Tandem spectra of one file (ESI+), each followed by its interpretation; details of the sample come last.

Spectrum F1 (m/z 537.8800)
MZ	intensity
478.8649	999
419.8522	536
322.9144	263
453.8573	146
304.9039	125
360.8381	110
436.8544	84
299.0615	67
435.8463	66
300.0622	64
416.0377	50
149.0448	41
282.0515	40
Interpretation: Likely inorganic or metal-containing ion. Retention 82.2 min.

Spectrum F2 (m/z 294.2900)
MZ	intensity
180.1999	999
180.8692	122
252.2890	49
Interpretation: Ion formula C18H36N3+; adduct and structure open. This scan alone may not settle the call. Much of the strong signal is not assigned to this ion. Retention 82.6 min.

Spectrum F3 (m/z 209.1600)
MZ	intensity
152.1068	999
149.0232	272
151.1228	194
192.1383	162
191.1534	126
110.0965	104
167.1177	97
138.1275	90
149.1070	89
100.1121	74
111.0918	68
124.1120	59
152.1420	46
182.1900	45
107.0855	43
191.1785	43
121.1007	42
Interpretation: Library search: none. No confident formula. Retention 81.4 min.

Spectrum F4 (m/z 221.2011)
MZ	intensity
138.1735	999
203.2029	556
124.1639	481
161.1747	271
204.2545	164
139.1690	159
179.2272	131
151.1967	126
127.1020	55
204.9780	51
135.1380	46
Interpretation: Best ion formula, uncertain: C14H25N2+. This ion alone may not settle the call. Much of the strong signal is not assigned to this ion. Retention 81.8 min.

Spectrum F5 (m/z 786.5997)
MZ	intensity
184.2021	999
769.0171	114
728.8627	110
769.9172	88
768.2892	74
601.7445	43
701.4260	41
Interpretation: Best ion formula, uncertain: C44H85NO8P+. Much of the strong signal is not assigned to this ion. Retention 82.4 min.

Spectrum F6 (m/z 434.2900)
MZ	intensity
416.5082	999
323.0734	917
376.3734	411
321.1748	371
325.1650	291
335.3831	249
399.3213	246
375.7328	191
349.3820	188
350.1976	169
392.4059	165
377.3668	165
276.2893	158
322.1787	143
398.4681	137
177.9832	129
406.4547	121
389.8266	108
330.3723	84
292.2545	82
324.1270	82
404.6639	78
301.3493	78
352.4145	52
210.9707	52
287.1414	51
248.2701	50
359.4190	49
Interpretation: Best ion formula, uncertain: C25H40NO5+. This scan alone may not settle the call. Much of the strong signal is not assigned to this ion. Retention 82.4 min.

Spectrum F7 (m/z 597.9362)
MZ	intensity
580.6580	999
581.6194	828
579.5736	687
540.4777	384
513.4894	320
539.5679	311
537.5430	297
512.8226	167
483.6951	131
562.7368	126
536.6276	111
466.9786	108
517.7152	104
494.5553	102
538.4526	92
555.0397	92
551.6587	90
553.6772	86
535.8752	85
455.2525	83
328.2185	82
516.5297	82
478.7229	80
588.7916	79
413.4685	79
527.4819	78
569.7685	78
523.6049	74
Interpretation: Likely inorganic or metal-containing ion. Retention 82.1 min.

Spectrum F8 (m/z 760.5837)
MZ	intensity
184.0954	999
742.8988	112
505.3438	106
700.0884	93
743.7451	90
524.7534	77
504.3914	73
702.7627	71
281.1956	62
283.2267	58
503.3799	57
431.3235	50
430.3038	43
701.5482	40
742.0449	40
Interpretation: Best ion formula, uncertain: C42H83NO8P+. This scan alone may not settle the call. Retention 82.0 min.

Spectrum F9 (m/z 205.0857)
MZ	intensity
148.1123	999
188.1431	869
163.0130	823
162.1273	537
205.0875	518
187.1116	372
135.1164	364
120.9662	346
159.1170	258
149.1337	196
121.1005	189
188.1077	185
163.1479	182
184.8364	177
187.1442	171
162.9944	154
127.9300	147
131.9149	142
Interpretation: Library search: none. No confident formula. Retention 82.3 min.

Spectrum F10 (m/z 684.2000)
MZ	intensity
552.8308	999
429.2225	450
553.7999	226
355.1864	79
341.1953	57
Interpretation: Likely siloxane background ion. This scan alone may not settle the call. Retention 81.3 min.

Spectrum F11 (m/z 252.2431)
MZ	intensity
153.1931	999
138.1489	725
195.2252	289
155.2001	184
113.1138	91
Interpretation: Ion formula C15H30N3+; adduct and structure open. This scan alone may not settle the call. Much of the strong signal is not assigned to this ion. Retention 81.6 min.

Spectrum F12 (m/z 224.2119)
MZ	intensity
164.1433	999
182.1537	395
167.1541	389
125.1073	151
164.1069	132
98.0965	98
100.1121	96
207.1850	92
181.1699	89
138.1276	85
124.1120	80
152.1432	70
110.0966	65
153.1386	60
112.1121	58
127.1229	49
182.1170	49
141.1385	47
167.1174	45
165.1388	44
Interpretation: Ion C13H26N3+, likely [M+H]+ of C13H25N3; structure open. Retention 81.9 min.
Chance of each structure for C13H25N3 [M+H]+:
  CC(C)C1N2CC3(C)CN1CC(C)(C2)C3N 0.11
  none of these 0.89
Peaks:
  98.0965 C6H12N+
  100.1121 C6H14N+
  110.0966 C7H12N+
  112.1121 C7H14N+
  124.1120 C8H14N+
  125.1073 C7H13N2+ (loss of C6H13N)
  127.1229 C7H15N2+ (loss of C6H11N)
  138.1276 C9H16N+ (loss of C4H10N2)
  141.1385 C8H17N2+ (loss of C5H9N)
  152.1432 C10H18N+ (loss of C3H8N2)
  153.1386 C9H17N2+ (loss of C4H9N)
  164.1433 C11H18N+ (loss of C2H8N2)
  165.1388 C10H17N2+ (loss of C3H9N)
  167.1541 C10H19N2+ (loss of C3H7N)
  181.1699 C11H21N2+ (loss of C2H5N)
  207.1850 C13H23N2+ (loss of NH3)

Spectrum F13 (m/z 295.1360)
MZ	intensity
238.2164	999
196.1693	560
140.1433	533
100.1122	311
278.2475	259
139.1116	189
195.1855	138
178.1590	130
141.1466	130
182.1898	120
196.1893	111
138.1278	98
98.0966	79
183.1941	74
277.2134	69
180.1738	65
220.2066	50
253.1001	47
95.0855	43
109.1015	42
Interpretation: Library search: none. No confident formula. Low-mass fragments fit 100.1122 C6H14N+, 98.0966 C6H12N+. Retention 82.6 min.

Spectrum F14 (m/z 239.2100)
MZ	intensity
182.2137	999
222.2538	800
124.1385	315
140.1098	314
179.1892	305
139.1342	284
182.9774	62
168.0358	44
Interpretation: Ion formula C14H27N2O+; adduct and structure open. This scan alone may not settle the call. Much of the strong signal is not assigned to this ion. Retention 81.4 min.

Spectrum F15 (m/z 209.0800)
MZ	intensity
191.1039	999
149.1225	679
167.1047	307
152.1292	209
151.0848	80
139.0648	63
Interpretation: Best ion formula, uncertain: C11H13O4+. This scan alone may not settle the call. Much of the strong signal is not assigned to this ion. Retention 82.4 min.

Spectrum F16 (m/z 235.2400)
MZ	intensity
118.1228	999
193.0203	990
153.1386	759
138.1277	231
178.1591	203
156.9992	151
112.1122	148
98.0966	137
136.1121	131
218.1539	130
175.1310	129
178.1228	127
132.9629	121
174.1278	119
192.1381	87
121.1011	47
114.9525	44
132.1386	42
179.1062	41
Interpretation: Possibly a dimer of the ion at 118.1228. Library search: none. No confident formula. Low-mass fragments fit 118.1228 C6H16NO+. Retention 82.0 min.

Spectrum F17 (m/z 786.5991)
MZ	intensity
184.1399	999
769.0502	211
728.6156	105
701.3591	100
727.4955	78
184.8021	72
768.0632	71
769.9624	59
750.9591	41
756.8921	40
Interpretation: Best ion formula, uncertain: C44H85NO8P+. Retention 81.3 min.

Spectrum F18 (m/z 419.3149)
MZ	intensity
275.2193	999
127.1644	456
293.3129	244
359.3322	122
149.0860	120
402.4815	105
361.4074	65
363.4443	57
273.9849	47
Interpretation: Best ion formula, uncertain: C26H43O4+. This scan alone may not settle the call. Retention 82.2 min.

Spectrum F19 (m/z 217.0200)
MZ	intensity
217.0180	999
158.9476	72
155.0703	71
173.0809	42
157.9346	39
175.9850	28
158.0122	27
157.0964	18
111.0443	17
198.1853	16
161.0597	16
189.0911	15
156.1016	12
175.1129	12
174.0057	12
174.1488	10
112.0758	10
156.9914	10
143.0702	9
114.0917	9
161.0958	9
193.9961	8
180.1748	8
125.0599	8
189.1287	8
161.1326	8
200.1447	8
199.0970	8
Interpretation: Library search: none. No confident formula. Retention 81.8 min.

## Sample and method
Sample origin: Homo sapiens
MS platform: LTQ Orbitrap Velos
Time: 24 h
Method: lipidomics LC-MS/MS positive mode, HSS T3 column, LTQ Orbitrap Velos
Treatment: icMERS-CoV infection
Material: primary human airway epithelial cells
Study: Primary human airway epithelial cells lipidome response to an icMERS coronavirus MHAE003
